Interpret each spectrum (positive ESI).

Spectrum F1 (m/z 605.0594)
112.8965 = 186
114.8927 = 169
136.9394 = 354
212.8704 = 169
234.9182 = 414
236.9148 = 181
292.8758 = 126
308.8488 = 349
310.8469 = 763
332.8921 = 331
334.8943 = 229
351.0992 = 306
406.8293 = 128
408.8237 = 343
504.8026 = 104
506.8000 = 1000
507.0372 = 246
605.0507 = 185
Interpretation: Likely inorganic or metal-containing ion. Eluted at 0.4 min.

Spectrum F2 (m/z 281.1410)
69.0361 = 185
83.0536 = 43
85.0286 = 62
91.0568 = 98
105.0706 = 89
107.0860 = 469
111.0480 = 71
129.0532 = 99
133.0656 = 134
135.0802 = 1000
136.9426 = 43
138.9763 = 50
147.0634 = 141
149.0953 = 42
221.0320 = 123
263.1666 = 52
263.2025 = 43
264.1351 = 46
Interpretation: By mass alone: 107.0860 C8H11+, 105.0706 C8H9+. Tentative formulas, best first: C12H25O5S+ (score 0.29, explains 51%). Eluted at 0.5 min.

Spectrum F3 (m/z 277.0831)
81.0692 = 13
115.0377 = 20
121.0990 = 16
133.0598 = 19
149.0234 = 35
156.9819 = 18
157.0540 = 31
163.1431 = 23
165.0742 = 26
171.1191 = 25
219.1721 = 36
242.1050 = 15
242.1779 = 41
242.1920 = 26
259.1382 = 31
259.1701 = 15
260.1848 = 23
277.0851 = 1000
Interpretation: By mass alone: 81.0692 C6H9+. Eluted at 0.5 min.

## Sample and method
Sample origin: Homo sapiens
Study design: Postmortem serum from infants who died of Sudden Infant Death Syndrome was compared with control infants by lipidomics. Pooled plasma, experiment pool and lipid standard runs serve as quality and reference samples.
Sample: clinical group: Sudden Infant Death Syndrome; material: postmortem serum; method: positive mode
Project: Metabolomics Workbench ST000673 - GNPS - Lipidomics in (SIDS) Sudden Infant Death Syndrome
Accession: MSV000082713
